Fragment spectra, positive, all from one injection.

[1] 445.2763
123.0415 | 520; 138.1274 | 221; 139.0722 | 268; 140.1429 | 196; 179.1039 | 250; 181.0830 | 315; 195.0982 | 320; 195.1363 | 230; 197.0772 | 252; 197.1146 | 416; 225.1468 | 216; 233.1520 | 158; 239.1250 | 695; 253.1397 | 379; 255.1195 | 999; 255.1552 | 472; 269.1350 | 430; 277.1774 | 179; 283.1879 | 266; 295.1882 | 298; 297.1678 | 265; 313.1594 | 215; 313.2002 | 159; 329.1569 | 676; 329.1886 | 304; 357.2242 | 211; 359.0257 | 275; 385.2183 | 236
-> Small ions: 140.1429 C9H18N+, 138.1274 C9H16N+. Retention time: 399 s.

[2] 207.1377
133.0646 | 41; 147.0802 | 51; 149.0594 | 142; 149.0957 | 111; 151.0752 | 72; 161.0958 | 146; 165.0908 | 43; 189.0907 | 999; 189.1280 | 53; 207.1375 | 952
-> Composition C13H19O2+; not identified further. Retention time: 400 s.

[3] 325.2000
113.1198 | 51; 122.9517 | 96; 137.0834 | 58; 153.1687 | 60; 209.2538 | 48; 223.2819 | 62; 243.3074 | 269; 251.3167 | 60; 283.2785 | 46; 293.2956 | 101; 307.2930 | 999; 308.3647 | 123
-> Composition C18H29O5+; not identified further. A better scan would help confirm this. Much of the strong signal is not assigned to this ion. Retention time: 403 s.

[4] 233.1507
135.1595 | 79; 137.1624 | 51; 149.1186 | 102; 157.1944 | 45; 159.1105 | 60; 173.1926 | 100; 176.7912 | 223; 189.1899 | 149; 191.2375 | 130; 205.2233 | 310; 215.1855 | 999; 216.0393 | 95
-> Best ion formula, uncertain: C13H22NaO2+. This ion alone may not settle the call. Much of the strong signal is not assigned to this ion. Retention time: 405 s.

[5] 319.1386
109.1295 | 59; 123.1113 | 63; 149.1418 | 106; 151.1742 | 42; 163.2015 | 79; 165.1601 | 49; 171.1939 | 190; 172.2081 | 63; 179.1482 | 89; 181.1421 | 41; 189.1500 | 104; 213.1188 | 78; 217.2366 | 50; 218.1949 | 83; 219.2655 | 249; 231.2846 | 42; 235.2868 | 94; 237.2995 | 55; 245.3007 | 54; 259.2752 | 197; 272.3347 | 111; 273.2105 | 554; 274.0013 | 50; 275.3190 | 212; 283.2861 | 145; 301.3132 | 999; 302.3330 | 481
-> Best ion formula, uncertain: C14H23O8+. A better scan would help confirm this. Retention time: 408 s.

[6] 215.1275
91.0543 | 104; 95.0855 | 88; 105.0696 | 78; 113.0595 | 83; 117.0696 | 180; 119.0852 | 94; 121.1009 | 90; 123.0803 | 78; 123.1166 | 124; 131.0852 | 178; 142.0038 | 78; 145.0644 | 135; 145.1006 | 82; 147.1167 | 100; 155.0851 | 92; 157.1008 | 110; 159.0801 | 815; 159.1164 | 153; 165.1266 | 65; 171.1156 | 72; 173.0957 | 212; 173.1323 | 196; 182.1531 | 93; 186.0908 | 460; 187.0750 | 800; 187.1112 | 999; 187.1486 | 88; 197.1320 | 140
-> Best ion formula, uncertain: C11H19O4+. The call may need more than this one scan. Retention time: 411 s.

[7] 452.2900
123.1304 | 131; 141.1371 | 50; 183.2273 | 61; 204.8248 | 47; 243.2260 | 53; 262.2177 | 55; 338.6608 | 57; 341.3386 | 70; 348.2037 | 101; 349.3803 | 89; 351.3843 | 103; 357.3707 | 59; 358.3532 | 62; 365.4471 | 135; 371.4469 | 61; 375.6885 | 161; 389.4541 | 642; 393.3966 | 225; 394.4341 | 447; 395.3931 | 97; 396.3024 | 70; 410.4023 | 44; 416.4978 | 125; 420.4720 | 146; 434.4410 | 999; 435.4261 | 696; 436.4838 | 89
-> Best ion formula, uncertain: C27H38N3O3+. A better scan would help confirm this. Much of the strong signal is not assigned to this ion. Retention time: 414 s.

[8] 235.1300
107.0852 | 33 <C8H11+>; 113.0595 | 778 <C6H9O2+>; 119.0854 | 33 <C9H11+>; 123.0801 | 46 <C8H11O+>; 135.0801 | 80 <C9H11O+>; 137.0956 | 48 <C9H13O+ (loss of C5H6O2)>; 149.0593 | 71 <C9H9O2+ (loss of C5H10O)>; 161.0957 | 53 <C11H13O+ (loss of C3H6O2)>; 161.1322 | 61 <C12H17+ (loss of C2H2O3)>; 165.0905 | 68 <C10H13O2+ (loss of C4H6O)>; 175.1114 | 150 <C12H15O+ (loss of C2H4O2)>; 175.1474 | 64; 177.0905 | 147 <C11H13O2+ (loss of C3H6O)>; 177.1271 | 124 <C12H17O+ (loss of C2H2O2)>; 179.1062 | 71 <C11H15O2+ (loss of C3H4O)>; 188.1148 | 38; 189.0907 | 48 <C12H13O2+ (loss of C2H6O)>; 189.1270 | 103 <C13H17O+ (loss of CH2O2)>; 189.1631 | 60; 193.1219 | 47 <C12H17O2+ (loss of C2H2O)>; 193.1580 | 90; 202.1222 | 41; 216.1096 | 159; 217.0847 | 80; 217.1225 | 218 <C14H17O2+ (loss of H2O)>; 217.1582 | 162; 235.1329 | 999 <C14H19O3+ (precursor)>
-> Best ion formula, uncertain: C14H19O3+. Estimated probability 0.84. Retention time: 415 s.

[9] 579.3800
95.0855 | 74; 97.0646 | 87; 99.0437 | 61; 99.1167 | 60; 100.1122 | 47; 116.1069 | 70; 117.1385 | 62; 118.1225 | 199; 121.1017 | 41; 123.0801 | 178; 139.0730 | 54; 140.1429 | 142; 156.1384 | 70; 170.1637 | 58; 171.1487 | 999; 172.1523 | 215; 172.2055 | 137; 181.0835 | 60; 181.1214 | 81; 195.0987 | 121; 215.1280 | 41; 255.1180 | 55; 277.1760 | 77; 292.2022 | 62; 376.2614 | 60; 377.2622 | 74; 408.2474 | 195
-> Small ions: 172.2055 C11H26N+, 156.1384 C9H18NO+, 140.1429 C9H18N+, 118.1225 C6H16NO+, 117.1385 C6H17N2+, 99.1167 C7H15+, 95.0855 C7H11+. Retention time: 417 s.

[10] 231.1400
107.0490 | 46 <C7H7O+>; 109.0647 | 152 <C7H9O+>; 109.1011 | 15 <C8H13+>; 121.0282 | 13 <C7H5O2+>; 133.0646 | 37 <C9H9O+ (loss of C6H10O)>; 135.0802 | 150 <C9H11O+ (loss of C6H8O)>; 147.0802 | 51 <C10H11O+ (loss of C5H8O)>; 149.0594 | 121 <C9H9O2+ (loss of C6H10)>; 149.0958 | 16 <C10H13O+ (loss of C5H6O)>; 159.0802 | 46 <C11H11O+ (loss of C4H8O)>; 161.0593 | 27 <C10H9O2+ (loss of C5H10)>; 161.0958 | 106 <C11H13O+ (loss of C4H6O)>; 173.0958 | 64 <C12H13O+ (loss of C3H6O)>; 173.1320 | 12 <C13H17+ (loss of C2H2O2)>; 175.0150 | 23; 175.0751 | 98 <C11H11O2+ (loss of C4H8)>; 175.1114 | 111 <C12H15O+ (loss of C3H4O)>; 185.0959 | 18 <C13H13O+ (loss of C2H6O)>; 187.1114 | 41 <C13H15O+ (loss of C2H4O)>; 189.0907 | 69 <C12H13O2+ (loss of C3H6)>; 189.1271 | 77 <C13H17O+ (loss of C2H2O)>; 202.0983 | 27 <C13H14O2+•>; 203.0700 | 56; 203.1064 | 150 <C13H15O2+ (loss of C2H4)>; 203.1427 | 117 <C14H19O+ (loss of CO)>; 213.0911 | 11; 213.1269 | 29 <C15H17O+ (loss of H2O)>; 231.1373 | 999 <C15H19O2+ (precursor)>
-> C15H19O2+; most likely C15H18O2 as [M+H]+. No structure assigned. Estimated probability 0.74. Retention time: 418 s.

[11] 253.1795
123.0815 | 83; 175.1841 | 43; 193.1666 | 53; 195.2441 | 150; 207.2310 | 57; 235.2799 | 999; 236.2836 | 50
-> Composition C15H25O3+; not identified further. A better scan would help confirm this. Much of the strong signal is not assigned to this ion. Retention time: 420 s.

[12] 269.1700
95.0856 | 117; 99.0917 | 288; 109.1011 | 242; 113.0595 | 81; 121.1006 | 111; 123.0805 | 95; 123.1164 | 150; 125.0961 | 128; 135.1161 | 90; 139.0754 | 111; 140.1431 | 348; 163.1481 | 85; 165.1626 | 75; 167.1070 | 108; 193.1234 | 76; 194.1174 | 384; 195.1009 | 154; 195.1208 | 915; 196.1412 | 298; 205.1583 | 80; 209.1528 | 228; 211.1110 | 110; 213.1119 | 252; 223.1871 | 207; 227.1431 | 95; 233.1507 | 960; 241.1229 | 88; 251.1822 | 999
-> Small ions: 163.1481 C12H19+, 125.0961 C8H13O+, 123.0805 C8H11O+, 109.1011 C8H13+, 99.0917 C5H11N2+, 95.0856 C7H11+. Retention time: 420 s.

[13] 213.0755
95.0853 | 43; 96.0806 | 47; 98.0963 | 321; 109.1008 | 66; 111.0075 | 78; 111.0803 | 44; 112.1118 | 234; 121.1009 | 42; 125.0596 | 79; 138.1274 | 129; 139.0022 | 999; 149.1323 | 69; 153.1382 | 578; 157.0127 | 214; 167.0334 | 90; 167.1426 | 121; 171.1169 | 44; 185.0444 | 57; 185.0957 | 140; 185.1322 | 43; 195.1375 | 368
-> Best ion formula, uncertain: C10H13O5+. A better scan would help confirm this. Retention time: 420 s.

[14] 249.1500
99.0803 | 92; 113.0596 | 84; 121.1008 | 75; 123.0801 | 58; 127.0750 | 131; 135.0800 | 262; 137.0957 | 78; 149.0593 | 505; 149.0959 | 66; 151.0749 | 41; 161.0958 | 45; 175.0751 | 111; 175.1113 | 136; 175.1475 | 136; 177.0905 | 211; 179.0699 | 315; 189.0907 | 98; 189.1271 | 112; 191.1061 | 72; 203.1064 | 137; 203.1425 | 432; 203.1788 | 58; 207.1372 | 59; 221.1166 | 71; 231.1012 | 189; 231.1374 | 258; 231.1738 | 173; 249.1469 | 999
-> Small ions: 121.1008 C9H13+. Retention time: 421 s.

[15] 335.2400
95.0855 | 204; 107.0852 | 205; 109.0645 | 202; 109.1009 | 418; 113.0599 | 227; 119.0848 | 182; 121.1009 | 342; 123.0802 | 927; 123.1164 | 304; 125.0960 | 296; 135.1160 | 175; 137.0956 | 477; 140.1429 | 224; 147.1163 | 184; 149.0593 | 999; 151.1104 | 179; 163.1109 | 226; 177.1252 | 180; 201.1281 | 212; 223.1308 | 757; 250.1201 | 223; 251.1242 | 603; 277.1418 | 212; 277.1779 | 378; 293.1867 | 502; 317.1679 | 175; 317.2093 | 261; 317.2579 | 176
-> Small ions: 147.1163 C11H15+, 140.1429 C9H18N+, 135.1160 C10H15+, 123.1164 C9H15+, 121.1009 C9H13+, 119.0848 C9H11+, 113.0599 C6H9O2+, 109.1009 C8H13+, 107.0852 C8H11+, 95.0855 C7H11+. Retention time: 421 s.

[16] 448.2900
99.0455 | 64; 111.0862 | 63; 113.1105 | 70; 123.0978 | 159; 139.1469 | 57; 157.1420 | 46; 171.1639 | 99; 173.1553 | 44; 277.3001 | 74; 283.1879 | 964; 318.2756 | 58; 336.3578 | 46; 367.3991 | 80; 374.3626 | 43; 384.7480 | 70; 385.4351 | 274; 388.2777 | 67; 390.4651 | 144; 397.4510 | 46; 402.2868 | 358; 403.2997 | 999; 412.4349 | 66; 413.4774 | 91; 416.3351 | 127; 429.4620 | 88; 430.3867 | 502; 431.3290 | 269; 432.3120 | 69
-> Mass differences fit CH2O2 to 402.2868. Small ions: 139.1469 C10H19+. Retention time: 425 s.

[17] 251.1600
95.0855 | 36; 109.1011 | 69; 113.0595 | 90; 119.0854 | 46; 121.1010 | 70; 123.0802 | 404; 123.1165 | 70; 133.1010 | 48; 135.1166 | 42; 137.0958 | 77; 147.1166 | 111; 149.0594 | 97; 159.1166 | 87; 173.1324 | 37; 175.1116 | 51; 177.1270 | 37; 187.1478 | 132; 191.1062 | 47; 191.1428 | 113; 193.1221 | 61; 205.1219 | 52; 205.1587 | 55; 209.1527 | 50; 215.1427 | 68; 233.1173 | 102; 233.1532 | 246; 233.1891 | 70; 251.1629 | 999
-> Small ions: 123.1165 C9H15+, 109.1011 C8H13+, 95.0855 C7H11+. Retention time: 427 s.

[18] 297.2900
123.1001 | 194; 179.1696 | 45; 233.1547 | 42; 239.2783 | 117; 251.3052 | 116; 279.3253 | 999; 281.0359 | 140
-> Best ion formula, uncertain: C18H37N2O+. A better scan would help confirm this. Much of the strong signal is not assigned to this ion. Retention time: 429 s.

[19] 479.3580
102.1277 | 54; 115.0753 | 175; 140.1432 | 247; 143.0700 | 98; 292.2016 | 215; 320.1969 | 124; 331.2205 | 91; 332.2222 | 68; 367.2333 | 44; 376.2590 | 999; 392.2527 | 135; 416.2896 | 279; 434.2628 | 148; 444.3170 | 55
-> Small ions: 140.1432 C9H18N+, 102.1277 C6H16N+. Retention time: 432 s.

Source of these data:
Organism: Homo sapiens
Mass spectrometer: LTQ Orbitrap Velos
Study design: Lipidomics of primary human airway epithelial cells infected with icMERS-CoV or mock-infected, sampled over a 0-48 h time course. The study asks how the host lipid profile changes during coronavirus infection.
Treatment: mock infection
Method: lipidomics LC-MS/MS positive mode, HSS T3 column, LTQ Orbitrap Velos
Time: 12 h
Material: primary human airway epithelial cells
Dataset: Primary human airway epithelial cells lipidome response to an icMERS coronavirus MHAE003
